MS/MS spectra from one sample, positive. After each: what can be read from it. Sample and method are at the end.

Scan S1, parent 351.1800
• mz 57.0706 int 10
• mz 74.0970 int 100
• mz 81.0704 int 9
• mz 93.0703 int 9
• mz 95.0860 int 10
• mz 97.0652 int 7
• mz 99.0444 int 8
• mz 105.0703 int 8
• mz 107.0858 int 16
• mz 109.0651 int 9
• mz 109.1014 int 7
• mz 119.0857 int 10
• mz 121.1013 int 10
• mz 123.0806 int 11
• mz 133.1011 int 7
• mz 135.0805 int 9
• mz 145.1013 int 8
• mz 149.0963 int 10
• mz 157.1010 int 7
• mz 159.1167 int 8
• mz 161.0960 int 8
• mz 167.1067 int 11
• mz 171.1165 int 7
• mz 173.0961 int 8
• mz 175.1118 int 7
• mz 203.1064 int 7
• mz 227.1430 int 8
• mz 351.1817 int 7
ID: C19H27O6+; most likely C19H26O6 as [M+H]+. No structure assigned. Much of the strong signal is not assigned to this ion. Retention time: 3.7 min.

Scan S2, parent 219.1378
• mz 81.0704 int 31 annotation C6H9+
• mz 93.0703 int 29 annotation C7H9+
• mz 95.0859 int 27 annotation C7H11+
• mz 105.0701 int 53 annotation C8H9+
• mz 107.0857 int 41 annotation C8H11+
• mz 119.0857 int 52 annotation C9H11+
• mz 131.0856 int 46
• mz 133.1012 int 54
• mz 135.0804 int 27
• mz 145.1012 int 43
• mz 147.0805 int 25
• mz 147.1167 int 42 annotation C11H15+
• mz 159.0804 int 24 annotation C11H11O+
• mz 159.1168 int 71
• mz 161.0598 int 24 annotation C10H9O2+
• mz 161.0960 int 56 annotation C11H13O+
• mz 161.1324 int 29 annotation C12H17+
• mz 163.0753 int 26 annotation C10H11O2+
• mz 173.0959 int 29 annotation C12H13O+
• mz 173.1324 int 45 annotation C13H17+
• mz 175.0754 int 29 annotation C11H11O2+
• mz 175.1117 int 59 annotation C12H15O+
• mz 175.1480 int 25 annotation C13H19+
• mz 177.1031 int 100
• mz 201.0907 int 25
• mz 203.0702 int 25
• mz 203.1060 int 27
• mz 219.1379 int 64 annotation precursor
ID: Ion formula C14H19O2+; adduct and structure open. Retention time: 3.7 min.
Candidates for C14H18O2 [M+H]+, with the chance of each: C=C1CCCC2CC3OC(=O)C(=C)C3CC12, p=0.06; C=C1CC2(CC(C(=C)C)CC=C2C)OC1=O, p=0.06; C=CC1CC2C(=C)C(=O)OC2CC1(C)C=C, p=0.03; none of these, p=0.85

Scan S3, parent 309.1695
• mz 74.0970 int 30
• mz 81.0704 int 11 annotation C6H9+
• mz 93.0703 int 9 annotation C7H9+
• mz 95.0859 int 9 annotation C7H11+
• mz 99.0444 int 11 annotation C5H7O2+
• mz 107.0858 int 16 annotation C8H11+
• mz 109.0651 int 10 annotation C7H9O+
• mz 119.0856 int 11 annotation C9H11+
• mz 123.0806 int 9
• mz 133.1012 int 10
• mz 135.0804 int 14
• mz 137.0596 int 16 annotation C8H9O2+
• mz 145.1011 int 12
• mz 147.1167 int 9 annotation C11H15+
• mz 149.0961 int 9
• mz 157.1010 int 9 annotation C12H13+
• mz 159.1167 int 12
• mz 175.1116 int 22 annotation C12H15O+
• mz 201.1273 int 11 annotation C14H17O+
• mz 203.1068 int 16 annotation C13H15O2+
• mz 217.1224 int 9 annotation C14H17O2+
• mz 227.1427 int 10 annotation C16H19O+
• mz 229.1221 int 11 annotation C15H17O2+
• mz 245.1534 int 15 annotation C16H21O2+
• mz 247.0865 int 100
• mz 247.1297 int 17
• mz 248.0899 int 21
• mz 293.1389 int 12 annotation C16H21O5+
ID: Ion formula C17H25O5+; adduct and structure open. Retention time: 3.7 min.

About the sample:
Source given for the study: environmental samples
Acquired on: Q Exactive HF
Preparation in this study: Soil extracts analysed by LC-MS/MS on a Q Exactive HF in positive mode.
Material: forest soil
Setting: forest
Method: positive mode LC-MS/MS, Q Exactive HF
Title: Tuebingen Forest Soil Meta-Metabolome
